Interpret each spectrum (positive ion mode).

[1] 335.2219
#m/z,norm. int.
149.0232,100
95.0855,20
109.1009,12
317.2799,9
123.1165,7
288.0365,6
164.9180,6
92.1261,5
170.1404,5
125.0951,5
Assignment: Ion formula probably C20H31O4+. RT = 1252 s.
Annotated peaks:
  95.0855 = C7H11+
  109.1009 = C8H13+
  123.1165 = C9H15+
  149.0232 = C8H5O3+ (loss of C12H26O)

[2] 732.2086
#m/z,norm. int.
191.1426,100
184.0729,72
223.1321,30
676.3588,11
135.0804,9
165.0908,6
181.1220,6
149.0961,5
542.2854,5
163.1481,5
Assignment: Candidate ion formulas, none certain: C41H34NO12+, score 0.21. Small ions: 149.0961 C10H13O+, 135.0804 C9H11O+. RT = 1251 s

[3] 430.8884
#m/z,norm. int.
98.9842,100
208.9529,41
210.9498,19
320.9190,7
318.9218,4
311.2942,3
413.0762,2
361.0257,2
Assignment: Likely inorganic or metal-containing ion. RT = 1228 s

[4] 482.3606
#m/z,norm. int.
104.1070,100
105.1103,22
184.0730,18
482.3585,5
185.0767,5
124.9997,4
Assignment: Likely the lipid LPC O-16:0 (C24H52NO6P, [M+H]+). RT = 1232 s.
Annotated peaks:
  104.1070 = C5H14NO+
  184.0730 = C5H15NO4P+
  482.3585 = C24H53NO6P+ precursor

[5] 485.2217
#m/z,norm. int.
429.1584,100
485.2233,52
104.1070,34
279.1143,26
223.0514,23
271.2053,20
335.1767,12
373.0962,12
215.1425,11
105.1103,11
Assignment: Neutral losses: C4H8 to 429.1584. Small ions: 104.1070 C5H14NO+. RT = 1250 s

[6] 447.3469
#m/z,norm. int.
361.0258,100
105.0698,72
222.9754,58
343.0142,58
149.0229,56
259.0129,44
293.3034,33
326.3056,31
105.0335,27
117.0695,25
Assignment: Ion formula probably C28H47O4+. RT = 1230 s

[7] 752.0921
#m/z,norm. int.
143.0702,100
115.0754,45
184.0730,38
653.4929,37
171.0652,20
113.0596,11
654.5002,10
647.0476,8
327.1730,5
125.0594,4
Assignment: Candidate ion formulas, none certain: C28H27NNaO22+, score 0.30; C23H31NO25P+, score 0.25. Small ions: 143.0702 C7H11O3+, 115.0754 C6H11O2+, 113.0596 C6H9O2+. RT = 1235 s

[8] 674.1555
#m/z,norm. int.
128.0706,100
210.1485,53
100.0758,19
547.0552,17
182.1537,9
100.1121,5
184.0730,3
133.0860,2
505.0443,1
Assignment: Candidate ion formulas, none certain: C27H32NO19+, score 0.78; C20H37NO22P+, score 0.10. Assuming C27H32NO19+: assigned ions: 547.0552 C20H19O18+, 210.1485 C12H20NO2+, 182.1537 C11H20NO+. RT = 1233 s

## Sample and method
Organism: Homo sapiens
MS platform: LTQ Orbitrap Velos
Strain: Calu-3
Material: cultured lung cells, lipid extract
Method: lipidomics LC-MS/MS, positive mode, C18 column, LTQ Orbitrap Velos
Extract: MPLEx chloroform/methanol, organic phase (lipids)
Time: 7 h
Treatment: mock infection
Study: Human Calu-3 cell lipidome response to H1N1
